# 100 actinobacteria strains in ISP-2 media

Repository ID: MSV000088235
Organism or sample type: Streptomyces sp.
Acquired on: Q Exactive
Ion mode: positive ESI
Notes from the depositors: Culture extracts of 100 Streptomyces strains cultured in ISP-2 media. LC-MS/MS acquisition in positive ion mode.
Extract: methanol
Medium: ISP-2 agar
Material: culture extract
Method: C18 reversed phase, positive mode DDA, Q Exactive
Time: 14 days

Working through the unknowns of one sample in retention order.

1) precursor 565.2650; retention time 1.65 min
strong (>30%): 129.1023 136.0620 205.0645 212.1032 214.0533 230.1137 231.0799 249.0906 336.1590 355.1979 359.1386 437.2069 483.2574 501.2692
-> By mass alone: 129.1023 C6H13N2O+. Formula: undetermined. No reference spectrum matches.

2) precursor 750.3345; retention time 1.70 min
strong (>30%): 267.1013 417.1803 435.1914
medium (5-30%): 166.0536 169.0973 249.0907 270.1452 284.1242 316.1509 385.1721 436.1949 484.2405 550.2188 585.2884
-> By mass alone: 169.0973 C8H13N2O2+. Formula: undetermined. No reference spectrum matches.

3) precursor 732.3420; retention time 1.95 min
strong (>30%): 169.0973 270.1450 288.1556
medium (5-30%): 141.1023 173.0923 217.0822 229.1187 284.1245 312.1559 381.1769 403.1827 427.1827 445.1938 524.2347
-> By mass alone: 169.0973 C8H13N2O2+, 141.1023 C7H13N2O+. Formula: undetermined. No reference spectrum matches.

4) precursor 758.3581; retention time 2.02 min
strong (>30%): 157.0974 [C7H13N2O2+] 185.0922 [C8H13N2O3+] 227.1028 340.1867 411.1877 524.2719 671.3243 [C29H47N6O12+ (C3H5NO2 lost)]
medium (5-30%): 282.1447 455.2141 496.2770 506.2615 525.2747 574.2709 758.3591 [C32H52N7O14+ (precursor)]
-> Tentative composition C32H52N7O14+. Estimated probability 0.68.

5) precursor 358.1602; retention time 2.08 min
strong (>30%): 132.1021 [C6H14NO2+]
medium (5-30%): 139.0502 [C6H7N2O2+] 156.0814 [C11H10N+] 181.0610 [C8H9N2O3+] 199.0715 [C8H11N2O4+] 201.1235 [C9H17N2O3+] 209.0559 [C9H9N2O4+] 227.0665 [C9H11N2O5+] 229.0975 [C13H13N2O2+] 247.1290 [C10H19N2O5+] 285.1236 294.1451 [C14H20N3O4+ (CH2O2 + H2O lost)]
weak (<5%): 116.0706 [C5H10NO2+] 129.1024 [C6H13N2O+]
-> C15H24N3O7+; most likely C15H23N3O7 as [M+H]+. No structure assigned. Estimated probability 0.86.

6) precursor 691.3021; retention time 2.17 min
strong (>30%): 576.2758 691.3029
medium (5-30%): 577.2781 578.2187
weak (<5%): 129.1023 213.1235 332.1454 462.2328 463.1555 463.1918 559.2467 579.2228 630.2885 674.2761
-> Candidate ion formulas, none certain: C41H43N2O8+ (score 0.38, explains 92%). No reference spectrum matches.

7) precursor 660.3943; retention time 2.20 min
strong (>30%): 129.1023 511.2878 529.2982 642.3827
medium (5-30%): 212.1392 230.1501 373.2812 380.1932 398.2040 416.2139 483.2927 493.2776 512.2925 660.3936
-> Losses from the precursor: H2O to 642.3827. By mass alone: 129.1023 C6H13N2O+. Formula: undetermined. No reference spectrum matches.

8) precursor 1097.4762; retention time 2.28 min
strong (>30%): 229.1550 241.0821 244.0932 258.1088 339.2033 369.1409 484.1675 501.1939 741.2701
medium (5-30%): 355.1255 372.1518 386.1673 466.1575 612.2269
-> Formula: undetermined. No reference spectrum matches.

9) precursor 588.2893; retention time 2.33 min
strong (>30%): 199.1078 [C9H15N2O3+] 227.1028 [C10H15N2O4+] 328.1506 [C14H22N3O6+] 346.1612 [C14H24N3O7+]
medium (5-30%): 225.1235 [C11H17N2O3+] 228.1064 231.0978 [C9H15N2O5+] 249.1082 [C9H17N2O6+] 347.1644
weak (<5%): 129.1023 [C6H13N2O+] 132.1022 213.0872 310.1401 [C14H20N3O5+] 329.1536
-> [M+H]+ of C25H41N5O11; a weak lead is CC(C)CC(N)C(=O)N1CCCC1C(=O)NC(CCC(=O)O)C(=O)NC(C(=O)NC(CCC(=O)O)C(=O)O)C(C)O or something close to it. Likely class: Polypeptides. Estimated probability 0.51.

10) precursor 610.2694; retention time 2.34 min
strong (>30%): 509.2223 610.2705 [C25H41N5NaO11+ (precursor)]
medium (5-30%): 129.1023 [C6H13N2O+] 463.2162 491.2120 510.2255 548.2700 [C24H39N5NaO8+ (CH2O3 lost)] 592.2595 [C25H39N5NaO10+ (H2O lost)]
weak (<5%): 116.0708 [C5H10NO2+] 186.1241 [C8H16N3O2+] 229.1550 [C11H21N2O3+] 492.2148 549.2728 566.2465
-> C25H41N5NaO11+; most likely C25H41N5O11 as [M+Na]+. No structure assigned. Estimated probability 0.73.

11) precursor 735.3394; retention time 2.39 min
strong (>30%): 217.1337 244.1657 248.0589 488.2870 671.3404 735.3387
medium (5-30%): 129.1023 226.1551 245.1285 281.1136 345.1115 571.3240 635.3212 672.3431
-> By mass alone: 129.1023 C6H13N2O+. Formula: undetermined. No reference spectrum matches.

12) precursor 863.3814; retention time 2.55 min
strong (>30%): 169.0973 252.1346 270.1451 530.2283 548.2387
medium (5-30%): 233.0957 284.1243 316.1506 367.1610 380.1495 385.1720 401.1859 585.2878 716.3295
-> By mass alone: 169.0973 C8H13N2O2+. Formula: undetermined. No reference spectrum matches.

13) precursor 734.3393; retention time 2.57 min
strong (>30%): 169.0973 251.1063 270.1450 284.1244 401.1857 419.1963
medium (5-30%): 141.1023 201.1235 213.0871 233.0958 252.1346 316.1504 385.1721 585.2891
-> By mass alone: 169.0973 C8H13N2O2+, 141.1023 C7H13N2O+. Formula: undetermined. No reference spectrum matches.

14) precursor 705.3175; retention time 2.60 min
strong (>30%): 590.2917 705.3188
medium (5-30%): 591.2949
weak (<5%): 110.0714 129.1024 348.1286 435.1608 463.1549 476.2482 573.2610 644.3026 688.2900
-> Candidate ion formulas, none certain: C30H49N4O15+ (score 0.30, explains 100%). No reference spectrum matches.

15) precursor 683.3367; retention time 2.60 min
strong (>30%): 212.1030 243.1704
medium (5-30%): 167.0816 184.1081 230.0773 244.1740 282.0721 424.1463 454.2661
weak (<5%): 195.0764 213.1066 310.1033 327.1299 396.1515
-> Formula: undetermined. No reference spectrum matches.
